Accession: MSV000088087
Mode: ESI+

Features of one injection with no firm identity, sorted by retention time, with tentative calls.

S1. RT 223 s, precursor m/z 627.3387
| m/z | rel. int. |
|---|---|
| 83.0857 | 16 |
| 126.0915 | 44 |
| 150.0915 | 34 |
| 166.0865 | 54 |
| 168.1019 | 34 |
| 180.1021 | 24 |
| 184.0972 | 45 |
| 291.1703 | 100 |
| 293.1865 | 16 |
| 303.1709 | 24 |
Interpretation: C33H47N4O8+; most likely C33H46N4O8 as [M+H]+. No structure assigned.
Annotated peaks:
- 303.1709 = C17H23N2O3+
- 293.1865 = C16H25N2O3+
- 291.1703 = C16H23N2O3+
- 184.0972 = C9H14NO3+
- 180.1021 = C10H14NO2+
- 168.1019 = C9H14NO2+
- 166.0865 = C9H12NO2+
- 150.0915 = C9H12NO+
- 126.0915 = C7H12NO+
- 83.0857 = C6H11+

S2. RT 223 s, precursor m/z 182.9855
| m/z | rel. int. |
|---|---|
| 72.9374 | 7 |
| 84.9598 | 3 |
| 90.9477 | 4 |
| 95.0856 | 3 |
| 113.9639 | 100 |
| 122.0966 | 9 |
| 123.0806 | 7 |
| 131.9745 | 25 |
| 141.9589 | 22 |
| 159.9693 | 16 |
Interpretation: Reads as inorganic or metal-containing ion.

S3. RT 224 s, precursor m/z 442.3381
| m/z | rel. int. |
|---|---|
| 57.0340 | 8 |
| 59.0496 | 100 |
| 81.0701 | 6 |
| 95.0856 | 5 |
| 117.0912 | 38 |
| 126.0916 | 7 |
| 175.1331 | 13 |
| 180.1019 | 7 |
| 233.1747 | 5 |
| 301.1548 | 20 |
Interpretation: [M+NH4]+ of C21H44O8; best candidate, uncertain: PPG (7), CC(O)COC(C)COC(C)COC(C)COC(C)COC(C)COC(C)CO. A better scan would help confirm this.
Annotated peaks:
- 233.1747 = C12H25O4+
- 180.1019 = C10H14NO2+
- 175.1331 = C9H19O3+
- 117.0912 = C6H13O2+
- 95.0856 = C7H11+
- 81.0701 = C6H9+
- 59.0496 = C3H7O+
- 57.0340 = C3H5O+
Possible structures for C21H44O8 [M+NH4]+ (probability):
- PPG (7), CC(O)COC(C)COC(C)COC(C)COC(C)COC(C)COC(C)CO: 66%
- something else: 34%

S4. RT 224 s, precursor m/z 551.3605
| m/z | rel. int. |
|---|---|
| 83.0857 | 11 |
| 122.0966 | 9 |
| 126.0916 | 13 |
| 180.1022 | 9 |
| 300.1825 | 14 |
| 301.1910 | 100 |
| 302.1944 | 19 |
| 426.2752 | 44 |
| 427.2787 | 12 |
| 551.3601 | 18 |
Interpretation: Best ion formula, uncertain: C32H47N4O4+.
Annotated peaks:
- 551.3601 = precursor
- 426.2752 = C25H36N3O3+
- 301.1910 = C18H25N2O2+
- 180.1022 = C10H14NO2+
- 126.0916 = C7H12NO+
- 122.0966 = C8H12N+
- 83.0857 = C6H11+

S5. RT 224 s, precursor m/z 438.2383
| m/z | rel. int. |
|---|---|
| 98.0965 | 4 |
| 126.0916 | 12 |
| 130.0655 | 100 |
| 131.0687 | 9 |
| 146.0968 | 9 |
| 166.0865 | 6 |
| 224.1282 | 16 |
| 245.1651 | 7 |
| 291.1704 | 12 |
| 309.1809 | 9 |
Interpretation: C25H32N3O4+; most likely C25H31N3O4 as [M+H]+. No structure assigned.
Annotated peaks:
- 309.1809 = C16H25N2O4+
- 291.1704 = C16H23N2O3+
- 245.1651 = C15H21N2O+
- 224.1282 = C12H18NO3+
- 166.0865 = C9H12NO2+
- 146.0968 = C10H12N+
- 130.0655 = C9H8N+
- 126.0916 = C7H12NO+

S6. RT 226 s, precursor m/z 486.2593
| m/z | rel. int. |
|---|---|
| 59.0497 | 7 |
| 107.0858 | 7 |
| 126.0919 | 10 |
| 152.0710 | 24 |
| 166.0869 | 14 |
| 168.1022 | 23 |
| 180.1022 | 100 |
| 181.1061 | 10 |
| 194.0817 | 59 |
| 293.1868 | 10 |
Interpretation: C26H36N3O6+; most likely C26H35N3O6 as [M+H]+. No structure assigned.
Annotated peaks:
- 293.1868 = C16H25N2O3+
- 194.0817 = C10H12NO3+
- 180.1022 = C10H14NO2+
- 168.1022 = C9H14NO2+
- 166.0869 = C9H12NO2+
- 152.0710 = C8H10NO2+
- 126.0919 = C7H12NO+
- 107.0858 = C8H11+
- 59.0497 = C3H7O+
Possible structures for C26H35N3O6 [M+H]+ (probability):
- CCC1C(=O)NC(Cc2[nH]c(Cc3[nH]c(C=O)c(C)c3CCC(=O)O)c(CCC(=O)O)c2C)C1C (in silico): 12%
- something else: 88%

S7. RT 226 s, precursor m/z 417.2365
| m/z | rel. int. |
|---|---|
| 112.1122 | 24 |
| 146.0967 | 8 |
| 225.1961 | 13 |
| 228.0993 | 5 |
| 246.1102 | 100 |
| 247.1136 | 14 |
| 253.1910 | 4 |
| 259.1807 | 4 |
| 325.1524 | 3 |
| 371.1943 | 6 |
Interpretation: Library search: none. No confident formula. By mass alone: 146.0967 C10H12N+, 112.1122 C7H14N+.

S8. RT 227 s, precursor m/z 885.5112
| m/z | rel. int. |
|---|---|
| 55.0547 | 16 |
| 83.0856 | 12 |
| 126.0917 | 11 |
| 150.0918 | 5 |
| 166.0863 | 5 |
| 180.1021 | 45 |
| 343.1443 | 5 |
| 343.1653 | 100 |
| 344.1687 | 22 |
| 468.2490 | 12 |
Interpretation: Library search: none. No confident formula. By mass alone: 126.0917 C7H12NO+, 83.0856 C6H11+, 55.0547 C4H7+.

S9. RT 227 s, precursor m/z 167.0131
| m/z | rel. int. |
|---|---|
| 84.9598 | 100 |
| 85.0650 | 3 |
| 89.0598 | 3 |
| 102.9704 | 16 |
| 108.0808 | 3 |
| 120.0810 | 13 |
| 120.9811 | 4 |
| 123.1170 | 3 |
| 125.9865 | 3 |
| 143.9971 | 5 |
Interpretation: Likely calcium adduct ion: CaC5H7N2O2+.

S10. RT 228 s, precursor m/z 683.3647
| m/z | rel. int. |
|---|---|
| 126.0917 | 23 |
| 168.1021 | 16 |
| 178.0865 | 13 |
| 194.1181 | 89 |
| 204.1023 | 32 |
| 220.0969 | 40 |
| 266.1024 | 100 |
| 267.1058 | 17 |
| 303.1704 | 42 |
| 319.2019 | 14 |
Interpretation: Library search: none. No confident formula. By mass alone: 126.0917 C7H12NO+.

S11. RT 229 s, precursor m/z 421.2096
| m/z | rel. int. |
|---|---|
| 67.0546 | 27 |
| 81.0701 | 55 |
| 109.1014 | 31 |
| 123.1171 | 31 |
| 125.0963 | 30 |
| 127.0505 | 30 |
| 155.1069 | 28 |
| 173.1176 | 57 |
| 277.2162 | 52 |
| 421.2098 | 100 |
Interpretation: C23H30N2NaO4+; most likely C23H30N2O4 as [M+Na]+. No structure assigned. This ion alone may not settle the call.
Annotated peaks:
- 421.2098 = precursor
- 173.1176 = C9H17O3+
- 155.1069 = C9H15O2+
- 127.0505 = C5H7N2O2+
- 125.0963 = C8H13O+
- 123.1171 = C9H15+
- 109.1014 = C8H13+
- 81.0701 = C6H9+
- 67.0546 = C5H7+

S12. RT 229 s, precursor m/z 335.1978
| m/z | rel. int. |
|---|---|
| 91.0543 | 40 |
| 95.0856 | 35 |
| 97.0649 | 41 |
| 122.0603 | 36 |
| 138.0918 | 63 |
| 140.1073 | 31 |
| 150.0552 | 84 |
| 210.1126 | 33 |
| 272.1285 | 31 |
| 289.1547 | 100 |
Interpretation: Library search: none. No confident formula. By mass alone: 140.1073 C8H14NO+, 138.0918 C8H12NO+, 122.0603 C7H8NO+, 97.0649 C6H9O+, 95.0856 C7H11+, 91.0543 C7H7+.

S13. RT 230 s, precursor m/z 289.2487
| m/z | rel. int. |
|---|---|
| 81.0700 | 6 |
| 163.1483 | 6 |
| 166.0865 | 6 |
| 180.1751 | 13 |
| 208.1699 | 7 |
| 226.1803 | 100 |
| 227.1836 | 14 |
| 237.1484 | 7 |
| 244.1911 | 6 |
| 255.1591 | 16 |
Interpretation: Best ion formula, uncertain: C15H33N2O3+.
Annotated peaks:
- 244.1911 = C13H26NO3+ loss of C2H7N
- 226.1803 = C13H24NO2+ loss of C2H9NO
- 208.1699 = C13H22NO+ loss of C2H11NO2
- 180.1751 = C12H22N+
- 163.1483 = C12H19+
- 81.0700 = C6H9+

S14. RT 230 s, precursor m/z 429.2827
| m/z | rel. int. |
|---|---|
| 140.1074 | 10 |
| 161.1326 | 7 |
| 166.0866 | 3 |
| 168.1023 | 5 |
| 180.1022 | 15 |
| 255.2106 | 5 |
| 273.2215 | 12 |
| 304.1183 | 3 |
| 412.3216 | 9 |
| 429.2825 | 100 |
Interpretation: Best ion formula, uncertain: C21H42NaO7+. This ion alone may not settle the call.

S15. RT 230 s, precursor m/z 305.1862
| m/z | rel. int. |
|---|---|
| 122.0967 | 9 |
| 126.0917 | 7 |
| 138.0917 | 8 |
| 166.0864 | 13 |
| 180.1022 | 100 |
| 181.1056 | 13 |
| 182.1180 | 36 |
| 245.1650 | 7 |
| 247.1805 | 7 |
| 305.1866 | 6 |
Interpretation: Best ion formula, uncertain: C17H25N2O3+. Possibly formed in the source.
Annotated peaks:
- 305.1866 = precursor
- 247.1805 = C15H23N2O+ loss of C2H2O2
- 245.1650 = C15H21N2O+ loss of C2H4O2
- 182.1180 = C10H16NO2+
- 180.1022 = C10H14NO2+
- 166.0864 = C9H12NO2+
- 138.0917 = C8H12NO+
- 126.0917 = C7H12NO+
- 122.0967 = C8H12N+

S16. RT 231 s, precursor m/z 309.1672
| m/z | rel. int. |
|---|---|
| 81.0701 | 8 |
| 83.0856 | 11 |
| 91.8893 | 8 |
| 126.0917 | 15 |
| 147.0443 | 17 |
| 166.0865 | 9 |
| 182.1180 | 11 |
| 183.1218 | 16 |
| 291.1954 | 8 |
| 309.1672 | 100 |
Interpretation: Best ion formula, uncertain: C15H26NaO5+. This ion alone may not settle the call.
Annotated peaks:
- 309.1672 = precursor
- 147.0443 = C9H7O2+
- 83.0856 = C6H11+
- 81.0701 = C6H9+

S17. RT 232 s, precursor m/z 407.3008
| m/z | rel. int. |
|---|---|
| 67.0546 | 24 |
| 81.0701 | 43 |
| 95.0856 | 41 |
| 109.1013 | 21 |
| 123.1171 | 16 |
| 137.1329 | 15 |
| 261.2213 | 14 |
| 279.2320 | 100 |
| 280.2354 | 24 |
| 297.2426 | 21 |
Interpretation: C21H43O7+; most likely C21H42O7 as [M+H]+. No structure assigned.
Annotated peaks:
- 297.2426 = C18H33O3+
- 279.2320 = C18H31O2+
- 261.2213 = C18H29O+
- 137.1329 = C10H17+
- 123.1171 = C9H15+
- 109.1013 = C8H13+
- 95.0856 = C7H11+
- 81.0701 = C6H9+
- 67.0546 = C5H7+

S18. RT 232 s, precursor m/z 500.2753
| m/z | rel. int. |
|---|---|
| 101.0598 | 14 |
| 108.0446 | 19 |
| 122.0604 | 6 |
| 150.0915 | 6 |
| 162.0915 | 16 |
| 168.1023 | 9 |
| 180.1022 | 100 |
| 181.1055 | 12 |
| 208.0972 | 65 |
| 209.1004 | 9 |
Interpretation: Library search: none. Formula candidates: C27H38N3O6+ (100% of fragment height). By mass alone: 168.1023 C9H14NO2+, 150.0915 C9H12NO+, 122.0604 C7H8NO+, 108.0446 C6H6NO+, 101.0598 C5H9O2+.

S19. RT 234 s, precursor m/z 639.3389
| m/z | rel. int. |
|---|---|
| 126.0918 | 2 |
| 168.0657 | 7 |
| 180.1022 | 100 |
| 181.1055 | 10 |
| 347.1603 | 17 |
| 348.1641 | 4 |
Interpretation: C34H47N4O8+; most likely C34H46N4O8 as [M+H]+. No structure assigned. Class: Tetrapyrroles and derivatives.
Annotated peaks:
- 347.1603 = C18H23N2O5+
- 180.1022 = C10H14NO2+
- 168.0657 = C8H10NO3+

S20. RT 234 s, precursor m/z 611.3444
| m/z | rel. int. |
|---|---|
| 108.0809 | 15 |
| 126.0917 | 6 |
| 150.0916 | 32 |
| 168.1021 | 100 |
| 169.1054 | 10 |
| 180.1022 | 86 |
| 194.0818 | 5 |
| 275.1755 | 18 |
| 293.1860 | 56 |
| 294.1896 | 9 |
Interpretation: Best ion formula, uncertain: C33H47N4O7+. Class: Tetrapyrroles and derivatives.
Annotated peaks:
- 293.1860 = C16H25N2O3+
- 275.1755 = C16H23N2O2+
- 194.0818 = C10H12NO3+
- 180.1022 = C10H14NO2+
- 168.1021 = C9H14NO2+
- 150.0916 = C9H12NO+
- 126.0917 = C7H12NO+
- 108.0809 = C7H10N+

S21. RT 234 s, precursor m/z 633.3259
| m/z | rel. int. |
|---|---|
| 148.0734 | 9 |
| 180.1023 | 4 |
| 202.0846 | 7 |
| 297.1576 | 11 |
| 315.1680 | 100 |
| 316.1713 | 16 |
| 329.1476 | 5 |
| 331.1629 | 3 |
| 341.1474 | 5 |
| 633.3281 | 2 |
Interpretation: C33H46N4NaO7+; most likely C33H46N4O7 as [M+Na]+. No structure assigned. This ion alone may not settle the call.
Annotated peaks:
- 633.3281 = precursor
- 341.1474 = C17H22N2NaO4+
- 329.1476 = C16H22N2NaO4+
- 315.1680 = C16H24N2NaO3+
- 297.1576 = C16H22N2NaO2+
- 202.0846 = C10H13NNaO2+
- 180.1023 = C10H14NO2+
- 148.0734 = C7H11NNaO+

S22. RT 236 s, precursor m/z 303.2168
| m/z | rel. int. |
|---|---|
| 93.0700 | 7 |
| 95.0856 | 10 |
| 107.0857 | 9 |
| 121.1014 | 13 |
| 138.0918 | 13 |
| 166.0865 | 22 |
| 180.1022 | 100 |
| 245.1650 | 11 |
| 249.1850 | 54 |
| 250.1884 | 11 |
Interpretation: C16H31O5+; most likely C16H30O5 as [M+H]+. No structure assigned. Much of the strong signal is not assigned to this ion.

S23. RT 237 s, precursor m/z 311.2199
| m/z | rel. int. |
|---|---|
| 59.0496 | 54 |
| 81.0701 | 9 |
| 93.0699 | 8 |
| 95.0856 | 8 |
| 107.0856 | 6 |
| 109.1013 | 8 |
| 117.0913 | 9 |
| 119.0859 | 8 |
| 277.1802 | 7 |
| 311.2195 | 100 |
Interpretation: C16H32NaO4+; most likely C16H32O4 as [M+Na]+. No structure assigned. This ion alone may not settle the call.
Annotated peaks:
- 311.2195 = precursor
- 119.0859 = C9H11+
- 117.0913 = C6H13O2+
- 109.1013 = C8H13+
- 107.0856 = C8H11+
- 95.0856 = C7H11+
- 93.0699 = C7H9+
- 81.0701 = C6H9+
- 59.0496 = C3H7O+

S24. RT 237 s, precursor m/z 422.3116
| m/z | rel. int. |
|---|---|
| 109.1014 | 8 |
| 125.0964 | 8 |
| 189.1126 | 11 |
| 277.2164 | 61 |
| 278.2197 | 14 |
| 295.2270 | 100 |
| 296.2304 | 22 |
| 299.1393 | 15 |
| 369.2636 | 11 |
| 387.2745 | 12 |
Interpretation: Probably MG 18:1;O3, C21H40O7, as [M+NH4]+.
Annotated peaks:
- 387.2745 = C21H39O6+ loss of H2O + NH3
- 369.2636 = C21H37O5+ loss of 2 H2O + NH3
- 295.2270 = C18H31O3+
- 277.2164 = C18H29O2+
- 189.1126 = C9H17O4+
- 125.0964 = C8H13O+
- 109.1014 = C8H13+

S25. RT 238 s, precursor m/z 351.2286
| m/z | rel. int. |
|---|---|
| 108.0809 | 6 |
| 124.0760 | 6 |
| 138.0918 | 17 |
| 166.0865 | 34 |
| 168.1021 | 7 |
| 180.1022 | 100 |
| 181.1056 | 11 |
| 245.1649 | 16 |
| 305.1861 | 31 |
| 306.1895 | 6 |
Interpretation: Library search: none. Formula candidates: C19H31N2O4+ (81% of fragment height). Precursor loses C2H6O to 305.1861. By mass alone: 138.0918 C8H12NO+, 124.0760 C7H10NO+, 108.0809 C7H10N+.

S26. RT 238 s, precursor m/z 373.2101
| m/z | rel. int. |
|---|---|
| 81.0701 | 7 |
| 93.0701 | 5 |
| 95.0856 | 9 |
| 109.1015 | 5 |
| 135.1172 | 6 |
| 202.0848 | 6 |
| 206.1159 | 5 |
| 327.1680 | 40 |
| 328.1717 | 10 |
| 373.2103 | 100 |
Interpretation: Best ion formula, uncertain: C19H30N2NaO4+.
Annotated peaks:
- 373.2103 = precursor
- 327.1680 = C17H24N2NaO3+ loss of C2H6O
- 206.1159 = C10H17NNaO2+
- 202.0848 = C10H13NNaO2+
- 135.1172 = C10H15+
- 109.1015 = C8H13+
- 95.0856 = C7H11+
- 93.0701 = C7H9+
- 81.0701 = C6H9+

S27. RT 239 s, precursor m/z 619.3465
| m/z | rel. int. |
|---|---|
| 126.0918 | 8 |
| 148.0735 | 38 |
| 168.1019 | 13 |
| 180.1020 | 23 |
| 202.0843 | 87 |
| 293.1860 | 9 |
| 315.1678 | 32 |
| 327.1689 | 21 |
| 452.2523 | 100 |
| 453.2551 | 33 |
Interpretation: [M+Na]+ of C33H48N4O6; best candidate, uncertain: Stercobilinogen, CCC1C(=O)NC(Cc2[nH]c(Cc3[nH]c(CC4NC(=O)C(C)C4CC)c(C)c3CCC(=O)O)c(CCC(=O)O)c2C)C1C. Class: Tetrapyrroles and derivatives.
Annotated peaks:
- 452.2523 = C24H35N3NaO4+
- 327.1689 = C17H24N2NaO3+
- 293.1860 = C16H25N2O3+
- 202.0843 = C10H13NNaO2+
- 180.1020 = C10H14NO2+
- 168.1019 = C9H14NO2+
- 148.0735 = C7H11NNaO+
- 126.0918 = C7H12NO+
Possible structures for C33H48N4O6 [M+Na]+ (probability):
- Stercobilinogen, CCC1C(=O)NC(Cc2[nH]c(Cc3[nH]c(CC4NC(=O)C(C)C4CC)c(C)c3CCC(=O)O)c(CCC(=O)O)c2C)C1C: 69%
- something else: 31%

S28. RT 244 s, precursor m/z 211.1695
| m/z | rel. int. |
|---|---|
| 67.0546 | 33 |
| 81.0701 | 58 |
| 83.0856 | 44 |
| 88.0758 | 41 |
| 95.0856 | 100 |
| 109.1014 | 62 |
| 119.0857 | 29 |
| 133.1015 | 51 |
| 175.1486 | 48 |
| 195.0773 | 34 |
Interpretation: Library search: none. No confident formula. Precursor loses 2 H2O to 175.1486. By mass alone: 109.1014 C8H13+, 95.0856 C7H11+, 83.0856 C6H11+, 81.0701 C6H9+, 67.0546 C5H7+.

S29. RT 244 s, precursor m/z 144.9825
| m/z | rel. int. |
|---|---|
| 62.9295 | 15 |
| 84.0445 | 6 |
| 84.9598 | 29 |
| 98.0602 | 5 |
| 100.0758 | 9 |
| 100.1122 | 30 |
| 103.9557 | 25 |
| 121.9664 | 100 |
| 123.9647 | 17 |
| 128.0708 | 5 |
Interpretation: Reads as inorganic or metal-containing ion. A better scan would help confirm this.

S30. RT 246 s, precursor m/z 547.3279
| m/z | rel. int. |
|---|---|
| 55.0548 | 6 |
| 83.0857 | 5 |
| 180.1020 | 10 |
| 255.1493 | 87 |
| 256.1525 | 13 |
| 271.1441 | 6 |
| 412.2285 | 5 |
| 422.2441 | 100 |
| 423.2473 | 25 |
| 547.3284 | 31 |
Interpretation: C32H43N4O4+; most likely C32H42N4O4 as [M+H]+. No structure assigned. Class: Tetrapyrroles and derivatives.
Annotated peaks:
- 547.3284 = precursor
- 422.2441 = C25H32N3O3+
- 412.2285 = C28H30NO2+
- 271.1441 = C16H19N2O2+
- 255.1493 = C16H19N2O+
- 180.1020 = C10H14NO2+
- 83.0857 = C6H11+
- 55.0548 = C4H7+

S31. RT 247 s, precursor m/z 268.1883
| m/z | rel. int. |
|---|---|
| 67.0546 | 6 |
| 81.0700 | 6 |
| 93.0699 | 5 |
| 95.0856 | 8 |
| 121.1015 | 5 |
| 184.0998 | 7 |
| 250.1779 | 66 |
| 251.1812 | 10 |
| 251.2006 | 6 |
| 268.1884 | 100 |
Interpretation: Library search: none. Formula candidates: C13H27NNaO3+ (76% of fragment height). Precursor loses H2O to 250.1779. By mass alone: 67.0546 C5H7+.

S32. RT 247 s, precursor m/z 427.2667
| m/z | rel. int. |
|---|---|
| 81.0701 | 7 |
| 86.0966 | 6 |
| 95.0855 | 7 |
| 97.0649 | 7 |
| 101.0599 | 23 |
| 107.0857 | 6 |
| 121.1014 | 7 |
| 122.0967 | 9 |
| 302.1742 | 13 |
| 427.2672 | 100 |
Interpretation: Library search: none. No confident formula. By mass alone: 122.0967 C8H12N+, 121.1014 C9H13+, 107.0857 C8H11+, 101.0599 C5H9O2+, 97.0649 C6H9O+, 95.0855 C7H11+, 86.0966 C5H12N+, 81.0701 C6H9+.

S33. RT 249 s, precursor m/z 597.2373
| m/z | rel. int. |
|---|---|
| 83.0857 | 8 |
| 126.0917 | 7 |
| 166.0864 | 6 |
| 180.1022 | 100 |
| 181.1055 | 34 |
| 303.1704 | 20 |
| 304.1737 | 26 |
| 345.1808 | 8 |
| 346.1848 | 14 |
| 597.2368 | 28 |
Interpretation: Likely para-Hydroxyatorvastatin, CC(C)c1c(C(=O)Nc2ccc(O)cc2)c(-c2ccccc2)c(-c2ccc(F)cc2)n1CCC(O)CC(O)CC(=O)O (C33H35FN2O6, [M+Na]+). This ion alone may not settle the call.
Annotated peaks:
- 597.2368 = precursor
- 346.1848 = C23H23FN2+•
- 180.1022 = C10H14NO2+
- 166.0864 = C9H12NO2+
- 126.0917 = C7H12NO+
- 83.0857 = C6H11+

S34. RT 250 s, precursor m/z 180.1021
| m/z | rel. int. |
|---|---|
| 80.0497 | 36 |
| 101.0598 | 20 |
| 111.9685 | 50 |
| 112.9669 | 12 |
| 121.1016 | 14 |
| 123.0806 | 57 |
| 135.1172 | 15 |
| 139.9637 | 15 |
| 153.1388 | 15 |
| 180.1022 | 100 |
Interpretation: Ion formula C10H14NO2+; adduct and structure open. A better scan would help confirm this.
Annotated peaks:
- 180.1022 = precursor
- 123.0806 = C8H11O+ loss of C2H3NO
- 121.1016 = C9H13+ loss of CHNO2
- 101.0598 = C5H9O2+ loss of C5H5N
- 80.0497 = C5H6N+
